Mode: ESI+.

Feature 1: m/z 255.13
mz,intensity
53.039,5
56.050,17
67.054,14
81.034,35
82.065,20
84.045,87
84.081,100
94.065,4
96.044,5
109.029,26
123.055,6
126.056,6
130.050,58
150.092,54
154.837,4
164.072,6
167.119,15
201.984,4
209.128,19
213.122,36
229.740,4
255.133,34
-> Fragments with one fitting formula: 84.081 C5H10N+, 84.045 C4H6NO+, 82.065 C5H8N+, 67.054 C5H7+, 56.050 C3H6N+. Commonly read as 84.081 (lysine or pipecolate immonium), 84.045 (glutamate or glutamine fragment), though other structures fit. No formula scored well. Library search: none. RT 5.1 min.

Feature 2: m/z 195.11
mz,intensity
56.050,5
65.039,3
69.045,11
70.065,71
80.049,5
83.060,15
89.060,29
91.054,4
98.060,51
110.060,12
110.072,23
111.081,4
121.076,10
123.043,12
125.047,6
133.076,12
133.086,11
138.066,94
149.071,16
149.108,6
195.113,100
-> The ion at 98.060 would be the monomer if this is a proton-bound dimer. Fragments with one fitting formula: 138.066 C6H8N3O+, 133.086 C6H13O3+, 121.076 C7H9N2+, 98.060 C5H8NO+, 89.060 C4H9O2+, 83.060 C4H7N2+, 70.065 C4H8N+, 69.045 C3H5N2+. Commonly read as 89.060 (polyethylene glycol unit), 70.065 (proline immonium), though other structures fit. No formula scored well. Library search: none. RT 5.1 min.

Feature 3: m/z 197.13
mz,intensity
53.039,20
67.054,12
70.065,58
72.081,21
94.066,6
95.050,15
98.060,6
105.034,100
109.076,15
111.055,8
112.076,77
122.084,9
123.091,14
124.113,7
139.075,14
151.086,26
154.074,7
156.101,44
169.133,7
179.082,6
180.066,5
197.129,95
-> Fragments with one fitting formula: 169.133 C9H17N2O+, 156.101 C8H14NO2+, 151.086 C8H11N2O+, 112.076 C6H10NO+, 111.055 C5H7N2O+, 109.076 C6H9N2+, 98.060 C5H8NO+, 95.050 C6H7O+, 72.081 C4H10N+, 70.065 C4H8N+, 67.054 C5H7+, 53.039 C4H5+. Commonly read as 70.065 (proline immonium), though other structures fit. No formula scored well. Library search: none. RT 5.1 min.

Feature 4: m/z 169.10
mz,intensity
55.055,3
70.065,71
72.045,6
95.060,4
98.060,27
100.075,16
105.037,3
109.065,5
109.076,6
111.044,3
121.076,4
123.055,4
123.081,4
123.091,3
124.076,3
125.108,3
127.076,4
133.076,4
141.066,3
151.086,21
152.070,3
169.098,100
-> No formula scored well. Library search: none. RT 5.2 min.

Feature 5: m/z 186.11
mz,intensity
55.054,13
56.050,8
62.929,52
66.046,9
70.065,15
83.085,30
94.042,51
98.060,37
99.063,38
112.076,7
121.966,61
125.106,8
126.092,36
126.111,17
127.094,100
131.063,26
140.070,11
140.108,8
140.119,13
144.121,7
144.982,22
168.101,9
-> Fragments with one fitting formula: 140.119 C7H14N3+, 112.076 C6H10NO+. No formula scored well. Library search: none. RT 5.2 min.

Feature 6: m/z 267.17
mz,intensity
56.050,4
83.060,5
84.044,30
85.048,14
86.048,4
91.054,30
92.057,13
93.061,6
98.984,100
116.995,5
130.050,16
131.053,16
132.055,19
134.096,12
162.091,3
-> Fragments with one fitting formula: 134.096 C9H12N+, 130.050 C5H8NO3+, 91.054 C7H7+, 84.044 C4H6NO+. Commonly read as 91.054 (benzyl or tropylium), 84.044 (glutamate or glutamine fragment), though other structures fit. No formula scored well. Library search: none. RT 5.1 min.

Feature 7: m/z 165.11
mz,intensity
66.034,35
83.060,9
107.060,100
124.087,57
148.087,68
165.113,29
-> Fragments with one fitting formula: 83.060 C4H7N2+. No formula scored well. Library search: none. RT 5.2 min.

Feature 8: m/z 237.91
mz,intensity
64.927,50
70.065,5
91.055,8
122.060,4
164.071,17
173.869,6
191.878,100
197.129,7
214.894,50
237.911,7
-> Likely inorganic or metal-containing ion. Confidence 0.80. RT 5.1 min.

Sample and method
Organism or sample type: Homo sapiens
Instrument: Q Exactive
Clinical group: resistant hypertension patients
Extract: chloroform/methanol/water (1:3:1)
Smoking: NonSmoker
Method: pHILIC, Q Exactive, positive mode MS/MS
Material: urine
Project: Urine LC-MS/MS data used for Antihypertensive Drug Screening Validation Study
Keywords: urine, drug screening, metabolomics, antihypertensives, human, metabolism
